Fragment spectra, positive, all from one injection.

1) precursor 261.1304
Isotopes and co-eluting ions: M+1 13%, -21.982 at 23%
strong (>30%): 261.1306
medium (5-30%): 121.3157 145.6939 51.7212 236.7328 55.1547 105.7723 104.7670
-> Composition C10H22NaO6+; not identified further. Another ion of the same compound would help confirm this. Elutes at 516 s. Collision energy 50.

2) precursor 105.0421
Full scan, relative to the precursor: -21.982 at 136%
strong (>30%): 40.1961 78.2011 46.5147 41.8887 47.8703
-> Composition C4H6N2Na+; not identified further. Another ion of the same compound would help confirm this. Much of the strong signal is not assigned to this ion. Elutes at 517 s. Collision energy 50.

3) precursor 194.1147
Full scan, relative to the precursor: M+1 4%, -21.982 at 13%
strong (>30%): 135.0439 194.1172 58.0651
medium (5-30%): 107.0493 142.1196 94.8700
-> Best ion formula, uncertain: C11H16NO2+. Elutes at 517 s. Collision energy 50.
Structure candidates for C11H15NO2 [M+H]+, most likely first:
- Butyl 4-aminobenzoate, CCCCOC(=O)c1ccc(N)cc1 0.14
- CNC(C)Cc1cccc(C(=O)O)c1 (in silico) 0.03
- other 0.83
Peaks:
- 194.1172: C11H16NO2+ precursor
- 135.0439: C8H7O2+ loss of C3H9N
- 107.0493: C7H7O+ loss of C4H9NO
- 58.0651: C3H8N+

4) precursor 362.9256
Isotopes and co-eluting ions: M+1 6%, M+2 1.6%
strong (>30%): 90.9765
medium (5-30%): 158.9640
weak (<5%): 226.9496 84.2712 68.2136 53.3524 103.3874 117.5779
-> Reads as salt cluster ion (C5H5O10Na6+). Elutes at 517 s. Collision energy 50.

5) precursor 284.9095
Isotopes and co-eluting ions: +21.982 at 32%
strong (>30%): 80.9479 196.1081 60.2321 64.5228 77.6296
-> Reads as salt cluster ion (C3H3O6ClNa5+). This scan alone may not settle the call. Elutes at 517 s. Collision energy 50.

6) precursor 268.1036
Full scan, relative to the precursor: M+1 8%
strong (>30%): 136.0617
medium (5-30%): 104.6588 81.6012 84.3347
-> Composition C10H14N5O4+; not identified further. This scan alone may not settle the call. Elutes at 518 s. Collision energy 50.
Structure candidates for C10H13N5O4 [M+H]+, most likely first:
- 2-(hydroxymethyl)-5-(2-imino-1H-purin-9-yl)oxolane-3,4-diol, N=c1nc2c(c[nH]1)ncn2C1OC(CO)C(O)C1O 0.14
- Adenosine, Nc1ncnc2c1ncn2C1OC(CO)C(O)C1O 0.04
- 2-(6-aminopurin-9-yl)oxane-3,4,5-triol, Nc1ncnc2c1ncn2C1OCC(O)C(O)C1O 0.04
- other 0.78
Peaks:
- 136.0617: C5H6N5+

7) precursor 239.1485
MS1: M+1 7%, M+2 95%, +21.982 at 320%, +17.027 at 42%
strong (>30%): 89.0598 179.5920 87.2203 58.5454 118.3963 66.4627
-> Composition C10H23O6+; not identified further. This scan alone may not settle the call. Much of the strong signal is not assigned to this ion. Elutes at 518 s. Collision energy 50.

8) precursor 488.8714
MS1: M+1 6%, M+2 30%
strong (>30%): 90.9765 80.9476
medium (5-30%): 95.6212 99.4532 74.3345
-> Reads as salt cluster ion (C6O6ClF9Na5+). Elutes at 518 s. Collision energy 50.

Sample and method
Organism: Homo sapiens (uninfected)
Acquired on: Thermo Orbitrap Exploris 240
Treatment: vehicle (DMSO)
Material: red blood cells
Time: 8 h
Health: uninfected
This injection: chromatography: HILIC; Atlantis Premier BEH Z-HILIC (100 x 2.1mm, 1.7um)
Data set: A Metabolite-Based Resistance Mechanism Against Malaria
